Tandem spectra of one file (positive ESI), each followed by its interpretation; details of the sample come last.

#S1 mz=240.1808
84.081 : 127,
86.097 : 84,
89.060 : 426 C4H9O2+,
107.070 : 51 C4H11O3+,
120.081 : 85,
129.102 : 86,
133.086 : 291,
151.097 : 56 C6H15O4+,
177.112 : 57 C8H17O4+,
195.123 : 999 C8H19O5+,
223.046 : 127
-> [M+NH4]+ of C10H22O5; best candidate, uncertain: 3,6,9,12-Tetraoxatetradecan-1-ol, CCOCCOCCOCCOCCO. Elutes at 1.9 min.
Chance of each structure for C10H22O5 [M+NH4]+: 70% 3,6,9,12-Tetraoxatetradecan-1-ol, CCOCCOCCOCCOCCO; 30% none of these

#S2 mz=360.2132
84.081 : 88 C5H10N+,
86.097 : 999 C5H12N+,
129.102 : 84 C6H13N2O+,
148.061 : 205 C5H10NO4+,
185.165 : 808 C10H21N2O+,
213.160 : 314 C11H21N2O2+,
247.129 : 134 C10H19N2O5+
-> Tentatively Ile-Val-Glu, CCC(C)C(N)C(=O)NC(C(=O)NC(CCC(=O)O)C(=O)O)C(C)C or a related isomer (C16H29N3O6, [M+H]+). Class: Polypeptides. Elutes at 1.9 min.
Chance of each structure for C16H29N3O6 [M+H]+: 18% Leu-Val-Glu, CC(C)CC(N)C(=O)NC(C(=O)NC(CCC(=O)O)C(=O)O)C(C)C; 9% Ile-Val-Glu, CCC(C)C(N)C(=O)NC(C(=O)NC(CCC(=O)O)C(=O)O)C(C)C; 4% Val-Leu-Glu, CC(C)CC(NC(=O)C(N)C(C)C)C(=O)NC(CCC(=O)O)C(=O)O; 69% none of these

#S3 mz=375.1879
86.097 : 999 C5H12N+,
120.066 : 57 C4H10NO3+,
143.118 : 129 C7H15N2O+,
157.134 : 206 C8H17N2O+,
171.113 : 54 C8H15N2O2+,
173.092 : 96 C7H13N2O3+,
185.129 : 101 C9H17N2O2+,
185.165 : 97 C10H21N2O+,
191.103 : 82 C7H15N2O4+,
201.123 : 195 C9H17N2O3+,
205.082 : 79 C7H13N2O5+,
213.160 : 53 C11H21N2O2+,
229.119 : 47 C10H17N2O4+,
247.129 : 70 C10H19N2O5+
-> Likely formula C15H26N4O7 ([M+H]+, ion C15H27N4O7+). Elutes at 2.0 min.

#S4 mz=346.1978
84.045 : 45 C4H6NO+,
84.081 : 69 C5H10N+,
86.097 : 999 C5H12N+,
129.102 : 46 C6H13N2O+,
185.165 : 947 C10H21N2O+,
213.160 : 335 C11H21N2O2+,
233.113 : 62 C9H17N2O5+,
247.129 : 41 C10H19N2O5+
-> Likely formula C15H27N3O6 ([M+H]+, ion C15H28N3O6+). Class: Polypeptides. Elutes at 2.0 min.
Chance of each structure for C15H27N3O6 [M+H]+: 30% Leu-Val-Asp, CC(C)CC(N)C(=O)NC(C(=O)NC(CC(=O)O)C(=O)O)C(C)C; 10% Ile-Val-Asp, CCC(C)C(N)C(=O)NC(C(=O)NC(CC(=O)O)C(=O)O)C(C)C; 60% none of these

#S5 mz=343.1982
84.081 : 243 C5H10N+,
86.097 : 999 C5H12N+,
110.072 : 110 C5H8N3+,
116.071 : 597 C5H10NO2+,
129.102 : 100 C6H13N2O+,
183.113 : 284 C9H15N2O2+,
196.060 : 281 C9H10NO4+,
200.140 : 136 C9H18N3O2+,
211.108 : 212 C10H15N2O3+,
213.088 : 105 C9H13N2O4+,
215.139 : 117 C10H19N2O3+,
228.135 : 561 C10H18N3O3+,
230.114 : 99 C9H16N3O4+,
343.202 : 107
-> Tentatively Leu-Asn-Pro, CC(C)CC(N)C(=O)NC(CC(N)=O)C(=O)N1CCCC1C(=O)O or a related isomer (C15H26N4O5, [M+H]+). Class: Polypeptides. Elutes at 2.0 min.
Chance of each structure for C15H26N4O5 [M+H]+: 52% Leu-Asn-Pro, CC(C)CC(N)C(=O)NC(CC(N)=O)C(=O)N1CCCC1C(=O)O; 8% Ile-Asn-Pro, CCC(C)C(N)C(=O)NC(CC(N)=O)C(=O)N1CCCC1C(=O)O; 40% none of these

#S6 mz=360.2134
84.081 : 79 C5H10N+,
86.097 : 999 C5H12N+,
129.102 : 103 C6H13N2O+,
130.106 : 48,
148.060 : 184 C5H10NO4+,
185.165 : 880 C10H21N2O+,
213.160 : 367 C11H21N2O2+,
247.129 : 93 C10H19N2O5+,
261.145 : 54 C11H21N2O5+
-> Tentatively Ile-Val-Glu, CCC(C)C(N)C(=O)NC(C(=O)NC(CCC(=O)O)C(=O)O)C(C)C or a related isomer (C16H29N3O6, [M+H]+). Elutes at 2.0 min.
Chance of each structure for C16H29N3O6 [M+H]+: 18% Leu-Val-Glu, CC(C)CC(N)C(=O)NC(C(=O)NC(CCC(=O)O)C(=O)O)C(C)C; 9% Ile-Val-Glu, CCC(C)C(N)C(=O)NC(C(=O)NC(CCC(=O)O)C(=O)O)C(C)C; 4% Val-Leu-Glu, CC(C)CC(NC(=O)C(N)C(C)C)C(=O)NC(CCC(=O)O)C(=O)O; 69% none of these

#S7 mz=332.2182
84.045 : 70 C4H6NO+,
86.097 : 999 C5H12N+,
90.055 : 121 C3H8NO2+,
102.055 : 83 C4H8NO2+,
185.165 : 321 C10H21N2O+,
197.129 : 129 C10H17N2O2+,
201.087 : 193 C8H13N2O4+,
213.160 : 101 C11H21N2O2+,
215.139 : 376 C10H19N2O3+,
243.134 : 184 C11H19N2O4+
-> Tentatively Leu-Val-Thr, CC(C)CC(N)C(=O)NC(C(=O)NC(C(=O)O)C(C)O)C(C)C or a related isomer (C15H29N3O5, [M+H]+). Elutes at 2.0 min.
Chance of each structure for C15H29N3O5 [M+H]+: 9% Leu-Val-Thr, CC(C)CC(N)C(=O)NC(C(=O)NC(C(=O)O)C(C)O)C(C)C; 5% Val-Leu-Thr, CC(C)CC(NC(=O)C(N)C(C)C)C(=O)NC(C(=O)O)C(C)O; 4% Ile-Val-Thr, CCC(C)C(N)C(=O)NC(C(=O)NC(C(=O)O)C(C)O)C(C)C; 82% none of these

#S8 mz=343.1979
86.097 : 999 C5H12N+,
116.071 : 653 C5H10NO2+,
141.102 : 70 C7H13N2O+,
171.077 : 72 C7H11N2O3+,
183.113 : 328 C9H15N2O2+,
195.077 : 87 C9H11N2O3+,
196.061 : 371 C9H10NO4+,
200.140 : 105 C9H18N3O2+,
211.108 : 229 C10H15N2O3+,
213.087 : 105 C9H13N2O4+,
228.134 : 633 C10H18N3O3+,
230.114 : 67 C9H16N3O4+,
281.150 : 56 C14H21N2O4+,
326.171 : 61 C15H24N3O5+
-> Tentatively Leu-Asn-Pro, CC(C)CC(N)C(=O)NC(CC(N)=O)C(=O)N1CCCC1C(=O)O or a related isomer (C15H26N4O5, [M+H]+). Elutes at 2.1 min.
Chance of each structure for C15H26N4O5 [M+H]+: 54% Leu-Asn-Pro, CC(C)CC(N)C(=O)NC(CC(N)=O)C(=O)N1CCCC1C(=O)O; 8% Ile-Asn-Pro, CCC(C)C(N)C(=O)NC(CC(N)=O)C(=O)N1CCCC1C(=O)O; 38% none of these

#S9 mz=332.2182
86.097 : 999 C5H12N+,
90.055 : 41 C3H8NO2+,
102.055 : 51 C4H8NO2+,
185.165 : 488 C10H21N2O+,
201.087 : 112 C8H13N2O4+,
213.160 : 170 C11H21N2O2+,
215.139 : 202 C10H19N2O3+,
243.134 : 109 C11H19N2O4+
-> Tentatively Leu-Val-Thr, CC(C)CC(N)C(=O)NC(C(=O)NC(C(=O)O)C(C)O)C(C)C or a related isomer (C15H29N3O5, [M+H]+). Class: Polypeptides. Elutes at 2.1 min.
Chance of each structure for C15H29N3O5 [M+H]+: 9% Leu-Val-Thr, CC(C)CC(N)C(=O)NC(C(=O)NC(C(=O)O)C(C)O)C(C)C; 5% Val-Leu-Thr, CC(C)CC(NC(=O)C(N)C(C)C)C(=O)NC(C(=O)O)C(C)O; 4% Ile-Val-Thr, CCC(C)C(N)C(=O)NC(C(=O)NC(C(=O)O)C(C)O)C(C)C; 82% none of these

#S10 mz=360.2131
84.045 : 43 C4H6NO+,
84.081 : 43 C5H10N+,
86.097 : 935 C5H12N+,
129.102 : 47 C6H13N2O+,
130.050 : 57 C5H8NO3+,
148.060 : 245 C5H10NO4+,
185.165 : 999 C10H21N2O+,
213.160 : 369 C11H21N2O2+,
247.129 : 79 C10H19N2O5+,
261.145 : 116 C11H21N2O5+
-> Tentatively Ile-Val-Glu, CCC(C)C(N)C(=O)NC(C(=O)NC(CCC(=O)O)C(=O)O)C(C)C or a related isomer (C16H29N3O6, [M+H]+). Elutes at 2.1 min.
Chance of each structure for C16H29N3O6 [M+H]+: 18% Leu-Val-Glu, CC(C)CC(N)C(=O)NC(C(=O)NC(CCC(=O)O)C(=O)O)C(C)C; 9% Ile-Val-Glu, CCC(C)C(N)C(=O)NC(C(=O)NC(CCC(=O)O)C(=O)O)C(C)C; 4% Val-Leu-Glu, CC(C)CC(NC(=O)C(N)C(C)C)C(=O)NC(CCC(=O)O)C(=O)O; 69% none of these

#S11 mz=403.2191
84.081 : 194 C5H10N+,
86.097 : 999 C5H12N+,
129.102 : 332 C6H13N2O+,
148.061 : 283 C5H10NO4+,
157.097 : 122 C7H13N2O2+,
171.149 : 159 C9H19N2O+,
185.165 : 213 C10H21N2O+,
199.145 : 151 C10H19N2O2+,
205.118 : 96 C8H17N2O4+,
211.145 : 86 C11H19N2O2+,
213.159 : 110,
247.129 : 188 C10H19N2O5+,
256.165 : 145 C12H22N3O3+,
261.145 : 211 C11H21N2O5+
-> Tentatively CC(C)CC(NC(=O)C(C)N)C(=O)NC(C)C(=O)NC(CCC(=O)O)C(=O)O or a related isomer (C17H30N4O7, [M+H]+). Elutes at 2.2 min.

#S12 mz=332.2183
86.097 : 999 C5H12N+,
185.165 : 561 C10H21N2O+,
199.180 : 123 C11H23N2O+,
201.123 : 44 C9H17N2O3+,
213.160 : 216 C11H21N2O2+,
219.134 : 57 C9H19N2O4+,
227.175 : 40 C12H23N2O2+
-> Tentatively Leu-Val-Thr, CC(C)CC(N)C(=O)NC(C(=O)NC(C(=O)O)C(C)O)C(C)C or a related isomer (C15H29N3O5, [M+H]+). Class: Polypeptides. Elutes at 2.2 min.
Chance of each structure for C15H29N3O5 [M+H]+: 9% Leu-Val-Thr, CC(C)CC(N)C(=O)NC(C(=O)NC(C(=O)O)C(C)O)C(C)C; 5% Val-Leu-Thr, CC(C)CC(NC(=O)C(N)C(C)C)C(=O)NC(C(=O)O)C(C)O; 4% Ile-Val-Thr, CCC(C)C(N)C(=O)NC(C(=O)NC(C(=O)O)C(C)O)C(C)C; 82% none of these

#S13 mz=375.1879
84.045 : 171 C4H6NO+,
84.081 : 153 C5H10N+,
86.097 : 999 C5H12N+,
88.039 : 280 C3H6NO2+,
133.061 : 516 C4H9N2O3+,
143.118 : 241 C7H15N2O+,
159.113 : 241 C7H15N2O2+,
187.108 : 121 C8H15N2O3+,
187.144 : 146 C9H19N2O2+,
189.123 : 153 C8H17N2O3+,
201.123 : 178 C9H17N2O3+,
226.082 : 120 C9H12N3O4+,
227.066 : 152 C9H11N2O5+,
244.093 : 351 C9H14N3O5+
-> Tentatively Asp-Gln-Ile, CCC(C)C(NC(=O)C(CCC(N)=O)NC(=O)C(N)CC(=O)O)C(=O)O or a related isomer (C15H26N4O7, [M+H]+). Elutes at 2.2 min.

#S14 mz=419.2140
84.045 : 108 C4H6NO+,
84.081 : 156 C5H10N+,
86.097 : 999 C5H12N+,
102.055 : 149 C4H8NO2+,
143.118 : 249 C7H15N2O+,
173.129 : 186 C8H17N2O2+,
177.088 : 187 C6H13N2O4+,
183.113 : 116 C9H15N2O2+,
189.087 : 115 C7H13N2O4+,
201.124 : 210 C9H17N2O3+,
203.139 : 136 C9H19N2O3+,
215.140 : 284 C10H19N2O3+,
217.082 : 119 C8H13N2O5+,
231.097 : 198 C9H15N2O5+
-> Likely formula C17H30N4O8 ([M+H]+, ion C17H31N4O8+). Elutes at 2.3 min.

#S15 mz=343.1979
84.081 : 523 C5H10N+,
86.097 : 999 C5H12N+,
110.071 : 170 C5H8N3+,
116.071 : 889 C5H10NO2+,
129.102 : 505 C6H13N2O+,
155.082 : 166 C7H11N2O2+,
157.097 : 163 C7H13N2O2+,
173.092 : 300 C7H13N2O3+,
183.113 : 262 C9H15N2O2+,
187.108 : 187 C8H15N2O3+,
196.061 : 224 C9H10NO4+,
211.107 : 184 C10H15N2O3+,
228.135 : 468 C10H18N3O3+,
230.114 : 158 C9H16N3O4+
-> Ion formula probably C15H27N4O5+. The call may need more than this one scan. Elutes at 2.3 min.
Chance of each structure for C15H26N4O5 [M+H]+: 6% Asn-Ile-Pro, CCC(C)C(NC(=O)C(N)CC(N)=O)C(=O)N1CCCC1C(=O)O; 5% Asn-Leu-Pro, CC(C)CC(NC(=O)C(N)CC(N)=O)C(=O)N1CCCC1C(=O)O; 89% none of these

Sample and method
Source given for the study: Coral
Instrument: Q Exactive
Study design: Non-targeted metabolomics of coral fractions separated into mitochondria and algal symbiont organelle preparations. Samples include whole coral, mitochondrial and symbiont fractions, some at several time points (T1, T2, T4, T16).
Study: Coral Organelles
Accession: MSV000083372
